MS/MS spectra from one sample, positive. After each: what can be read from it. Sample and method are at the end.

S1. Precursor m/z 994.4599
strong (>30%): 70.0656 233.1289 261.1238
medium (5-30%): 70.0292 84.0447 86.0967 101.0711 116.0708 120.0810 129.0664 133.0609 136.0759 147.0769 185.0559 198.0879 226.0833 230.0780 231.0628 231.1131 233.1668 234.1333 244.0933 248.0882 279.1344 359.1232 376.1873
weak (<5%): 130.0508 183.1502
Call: Small ions: 147.0769 C5H11N2O3+, 136.0759 C8H10NO+, 129.0664 C5H9N2O2+, 120.0810 C8H10N+, 116.0708 C5H10NO2+, 101.0711 C4H9N2O+, 86.0967 C5H12N+, 84.0447 C4H6NO+, 70.0656 C4H8N+, 70.0292 C3H4NO+. Possible markers: 136.0759 (tyrosine immonium), 120.0810 (phenylalanine immonium), 70.0656 (proline immonium). No formula scored well. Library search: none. RT 6.2 min.

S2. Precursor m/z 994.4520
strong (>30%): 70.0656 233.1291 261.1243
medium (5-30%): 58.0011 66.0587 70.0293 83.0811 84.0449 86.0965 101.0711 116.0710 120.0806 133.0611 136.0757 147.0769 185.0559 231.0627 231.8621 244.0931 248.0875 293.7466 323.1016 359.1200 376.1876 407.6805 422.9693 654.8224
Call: Small ions: 147.0769 C5H11N2O3+, 136.0757 C8H10NO+, 120.0806 C8H10N+, 116.0710 C5H10NO2+, 101.0711 C4H9N2O+, 86.0965 C5H12N+, 84.0449 C4H6NO+, 70.0656 C4H8N+, 70.0293 C3H4NO+. Possible markers: 86.0965 (leucine or isoleucine immonium), 70.0656 (proline immonium). No formula scored well. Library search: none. RT 6.3 min.

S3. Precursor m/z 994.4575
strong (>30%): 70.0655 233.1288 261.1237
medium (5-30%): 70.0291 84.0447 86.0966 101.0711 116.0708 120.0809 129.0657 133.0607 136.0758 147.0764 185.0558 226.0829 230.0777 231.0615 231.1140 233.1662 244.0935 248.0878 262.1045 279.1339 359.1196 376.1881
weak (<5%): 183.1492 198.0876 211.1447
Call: Small ions: 147.0764 C5H11N2O3+, 136.0758 C8H10NO+, 129.0657 C5H9N2O2+, 120.0809 C8H10N+, 116.0708 C5H10NO2+, 101.0711 C4H9N2O+, 86.0966 C5H12N+, 84.0447 C4H6NO+, 70.0655 C4H8N+, 70.0291 C3H4NO+. Possible markers: 136.0758 (tyrosine immonium), 120.0809 (phenylalanine immonium), 84.0447 (glutamate or glutamine fragment). No formula scored well. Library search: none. RT 6.2 min.

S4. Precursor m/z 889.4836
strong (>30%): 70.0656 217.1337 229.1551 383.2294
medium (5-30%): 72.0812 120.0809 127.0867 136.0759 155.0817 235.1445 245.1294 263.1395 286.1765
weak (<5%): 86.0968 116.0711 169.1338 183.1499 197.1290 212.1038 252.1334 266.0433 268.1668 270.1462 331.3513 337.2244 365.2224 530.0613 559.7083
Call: [M+H]+ of C46H64N8O10; a weak lead is CCC(C)C(NC(=O)C1CCCN1C(=O)CNC(=O)C1CCCN1C(=O)C(Cc1ccccc1)NC(=O)C1CCCN1C(=O)C(Cc1ccc(O)cc1)NC(=O)C(N)C(C)C)C(=O)O or something close to it. Estimated probability 0.52. RT 6.3 min.
Ranked candidates for C46H64N8O10 [M+H]+: 0.23 CCC(C)C(NC(=O)C1CCCN1C(=O)CNC(=O)C1CCCN1C(=O)C(Cc1ccccc1)NC(=O)C1CCCN1C(=O)C(Cc1ccc(O)cc1)NC(=O)C(N)C(C)C)C(=O)O; 0.03 CCC(C)C(NC(=O)C1CCCN1C(=O)CNC(=O)C1CCCN1C(=O)C(Cc1ccccc1)NC(=O)C1CCCN1C(=O)C(NC(=O)C(N)Cc1ccc(O)cc1)C(C)C)C(=O)O (in silico); 0.74 something else
Peak assignments: m/z 286.1765 C13H24N3O4+; m/z 263.1395 C14H19N2O3+; m/z 245.1294 C14H17N2O2+; m/z 235.1445 C13H19N2O2+; m/z 229.1551 C11H21N2O3+; m/z 217.1337 C13H17N2O+; m/z 183.1499 C10H19N2O+; m/z 155.0817 C7H11N2O2+; m/z 136.0759 C8H10NO+; m/z 127.0867 C6H11N2O+; m/z 120.0809 C8H10N+; m/z 72.0812 C4H10N+; m/z 70.0656 C4H8N+

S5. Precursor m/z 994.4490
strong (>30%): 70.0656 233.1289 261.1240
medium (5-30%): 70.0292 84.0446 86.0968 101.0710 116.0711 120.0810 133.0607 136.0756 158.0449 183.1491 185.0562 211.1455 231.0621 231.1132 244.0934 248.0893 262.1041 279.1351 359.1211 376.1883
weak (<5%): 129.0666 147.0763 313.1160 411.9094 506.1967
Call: Small ions: 158.0449 C6H8NO4+, 136.0756 C8H10NO+, 120.0810 C8H10N+, 116.0711 C5H10NO2+, 101.0710 C4H9N2O+, 86.0968 C5H12N+, 84.0446 C4H6NO+, 70.0656 C4H8N+, 70.0292 C3H4NO+. Possible markers: 136.0756 (tyrosine immonium), 120.0810 (phenylalanine immonium), 86.0968 (leucine or isoleucine immonium). No formula scored well. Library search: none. RT 6.3 min.

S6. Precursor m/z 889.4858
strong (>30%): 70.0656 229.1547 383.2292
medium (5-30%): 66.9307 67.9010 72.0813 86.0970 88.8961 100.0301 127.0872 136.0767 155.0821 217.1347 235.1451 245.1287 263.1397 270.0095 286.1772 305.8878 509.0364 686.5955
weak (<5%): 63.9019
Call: [M+H]+ of C46H64N8O10; a weak lead is CCC(C)C(NC(=O)C1CCCN1C(=O)CNC(=O)C1CCCN1C(=O)C(Cc1ccccc1)NC(=O)C1CCCN1C(=O)C(Cc1ccc(O)cc1)NC(=O)C(N)C(C)C)C(=O)O or something close to it. Likely class: Carboxylic acids and derivatives. This scan alone may not settle the call. Estimated probability 0.51. RT 6.4 min.
Ranked candidates for C46H64N8O10 [M+H]+: 0.21 CCC(C)C(NC(=O)C1CCCN1C(=O)CNC(=O)C1CCCN1C(=O)C(Cc1ccccc1)NC(=O)C1CCCN1C(=O)C(Cc1ccc(O)cc1)NC(=O)C(N)C(C)C)C(=O)O; 0.79 something else
Peak assignments: m/z 263.1397 C14H19N2O3+; m/z 245.1287 C14H17N2O2+; m/z 235.1451 C13H19N2O2+; m/z 229.1547 C11H21N2O3+; m/z 217.1347 C13H17N2O+; m/z 155.0821 C7H11N2O2+; m/z 136.0767 C8H10NO+; m/z 127.0872 C6H11N2O+; m/z 86.0970 C5H12N+; m/z 72.0813 C4H10N+; m/z 70.0656 C4H8N+

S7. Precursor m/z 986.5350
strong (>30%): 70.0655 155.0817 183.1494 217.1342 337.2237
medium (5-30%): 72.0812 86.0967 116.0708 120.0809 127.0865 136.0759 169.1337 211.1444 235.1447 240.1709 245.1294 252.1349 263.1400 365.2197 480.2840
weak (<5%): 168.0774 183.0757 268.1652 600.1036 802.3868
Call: [M+H]+ of C51H71N9O11; a weak lead is CCC(C)C(NC(=O)C1CCCN1C(=O)CNC(=O)C1CCCN1C(=O)C(Cc1ccccc1)NC(=O)C1CCCN1C(=O)C(Cc1ccc(O)cc1)NC(=O)C(N)C(C)C)C(=O)N1CCCC1C(=O)O or something close to it. Estimated probability 0.52. RT 6.3 min.
Ranked candidates for C51H71N9O11 [M+H]+: 0.35 CCC(C)C(NC(=O)C1CCCN1C(=O)CNC(=O)C1CCCN1C(=O)C(Cc1ccccc1)NC(=O)C1CCCN1C(=O)C(Cc1ccc(O)cc1)NC(=O)C(N)C(C)C)C(=O)N1CCCC1C(=O)O; 0.65 something else
Peak assignments: m/z 263.1400 C14H19N2O3+; m/z 252.1349 C12H18N3O3+; m/z 245.1294 C14H17N2O2+; m/z 240.1709 C12H22N3O2+; m/z 235.1447 C13H19N2O2+; m/z 217.1342 C13H17N2O+; m/z 211.1444 C11H19N2O2+; m/z 183.1494 C10H19N2O+; m/z 169.1337 C9H17N2O+; m/z 155.0817 C7H11N2O2+; m/z 136.0759 C8H10NO+; m/z 127.0865 C6H11N2O+; m/z 120.0809 C8H10N+; m/z 116.0708 C5H10NO2+; m/z 86.0967 C5H12N+; m/z 72.0812 C4H10N+; m/z 70.0655 C4H8N+

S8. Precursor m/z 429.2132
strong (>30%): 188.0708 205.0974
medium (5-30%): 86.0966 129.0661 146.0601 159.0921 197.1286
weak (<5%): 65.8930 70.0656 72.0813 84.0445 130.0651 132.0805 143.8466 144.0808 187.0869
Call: Likely formula C22H28N4O5 ([M+H]+, ion C22H29N4O5+). Estimated probability 0.82. RT 6.5 min.
Ranked candidates for C22H28N4O5 [M+H]+: 0.14 CCC(C)C(NC(=O)C1CCC(=O)N1)C(=O)NC(Cc1c[nH]c2ccccc12)C(=O)O (in silico); 0.86 something else
Peak assignments: m/z 205.0974 C11H13N2O2+; m/z 197.1286 C10H17N2O2+; m/z 188.0708 C11H10NO2+; m/z 159.0921 C10H11N2+; m/z 146.0601 C9H8NO+; m/z 129.0661 C5H9N2O2+; m/z 86.0966 C5H12N+

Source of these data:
Sample origin: Bacteroides thetaiotaomicron
Instrument: Q Exactive
Preparation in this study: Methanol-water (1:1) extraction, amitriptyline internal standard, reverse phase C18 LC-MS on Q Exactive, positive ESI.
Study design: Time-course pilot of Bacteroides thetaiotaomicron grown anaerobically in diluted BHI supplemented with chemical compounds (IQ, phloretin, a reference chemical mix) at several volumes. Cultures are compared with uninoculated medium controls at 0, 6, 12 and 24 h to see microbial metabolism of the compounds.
This injection: medium: diluted BHI; dose: 100 uL; setting: anaerobic; material: culture supernatant; method: C18 reverse phase, positive ESI, Q Exactive; time: 12 h; strain: VPI-5482; treatment: IQ; extract: methanol-water (1:1)
Study: Bacteroides thetaiotaomicron
